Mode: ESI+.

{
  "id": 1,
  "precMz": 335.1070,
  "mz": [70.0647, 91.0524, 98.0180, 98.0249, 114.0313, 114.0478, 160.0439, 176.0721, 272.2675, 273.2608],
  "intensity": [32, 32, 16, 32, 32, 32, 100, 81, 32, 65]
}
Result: [M+H]+ of C16H18N2O4S: Penicillin G, CC1(C)SC2C(NC(=O)Cc3ccccc3)C(=O)N2C1C(=O)O, or an isomer much like it. Elutes at 84 s.

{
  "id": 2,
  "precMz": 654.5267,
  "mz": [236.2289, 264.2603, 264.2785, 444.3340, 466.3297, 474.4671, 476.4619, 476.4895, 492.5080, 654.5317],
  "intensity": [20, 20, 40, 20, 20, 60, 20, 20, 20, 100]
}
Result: Best ion formula, uncertain: C38H72NO7+. Elutes at 92 s.
Peak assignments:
- m/z 444.3340 C24H46NO6+
- m/z 474.4671 C32H60NO+ loss of C6H12O6
- m/z 654.5317 C38H72NO7+ precursor

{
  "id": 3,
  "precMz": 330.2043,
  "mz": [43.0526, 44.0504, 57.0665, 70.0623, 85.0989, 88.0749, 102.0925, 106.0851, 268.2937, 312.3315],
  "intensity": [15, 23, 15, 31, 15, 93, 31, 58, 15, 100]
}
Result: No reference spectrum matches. No confident formula. Small ions: 106.0851 C4H12NO2+, 102.0925 C5H12NO+, 88.0749 C4H10NO+, 44.0504 C2H6N+. The spectrum may be mixed. Elutes at 82 s.

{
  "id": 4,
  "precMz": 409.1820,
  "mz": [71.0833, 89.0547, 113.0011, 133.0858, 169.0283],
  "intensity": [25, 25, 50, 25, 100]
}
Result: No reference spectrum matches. Tentative formulas, best first: C19H30NaO8+ (score 0.18, explains 69%). Elutes at 93 s.

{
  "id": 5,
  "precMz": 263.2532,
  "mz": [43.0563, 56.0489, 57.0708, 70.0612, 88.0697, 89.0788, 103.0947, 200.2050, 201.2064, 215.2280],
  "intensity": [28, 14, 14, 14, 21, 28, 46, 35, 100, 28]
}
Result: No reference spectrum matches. No confident formula. Small ions: 57.0708 C4H9+, 56.0489 C3H6N+. Elutes at 87 s.

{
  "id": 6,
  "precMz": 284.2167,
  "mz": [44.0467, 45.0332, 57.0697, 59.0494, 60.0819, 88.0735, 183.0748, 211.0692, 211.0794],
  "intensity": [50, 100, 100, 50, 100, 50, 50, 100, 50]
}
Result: Best ion formula, uncertain: C14H31NNaO3+. Another ion of the same compound would help confirm this. The spectrum may be mixed. Elutes at 92 s.
Peak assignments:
- m/z 45.0332 C2H5O+
- m/z 57.0697 C4H9+
- m/z 59.0494 C3H7O+
- m/z 60.0819 C3H10N+

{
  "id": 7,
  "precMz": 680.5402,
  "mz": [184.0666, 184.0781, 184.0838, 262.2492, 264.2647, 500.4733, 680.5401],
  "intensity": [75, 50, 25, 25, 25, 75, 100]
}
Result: Best ion formula, uncertain: C40H74NO7+. This scan alone may not settle the call. The spectrum may be mixed. Elutes at 87 s.

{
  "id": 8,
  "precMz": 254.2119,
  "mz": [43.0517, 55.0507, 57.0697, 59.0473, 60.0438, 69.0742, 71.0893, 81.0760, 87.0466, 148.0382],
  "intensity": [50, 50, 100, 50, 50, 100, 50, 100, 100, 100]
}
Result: Best ion formula, uncertain: C15H28NO2+. Much of the strong signal is not assigned to this ion. Elutes at 89 s.

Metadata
Organism: Homo sapiens
MS platform: ABI Sciex 6600 TripleTOF
Run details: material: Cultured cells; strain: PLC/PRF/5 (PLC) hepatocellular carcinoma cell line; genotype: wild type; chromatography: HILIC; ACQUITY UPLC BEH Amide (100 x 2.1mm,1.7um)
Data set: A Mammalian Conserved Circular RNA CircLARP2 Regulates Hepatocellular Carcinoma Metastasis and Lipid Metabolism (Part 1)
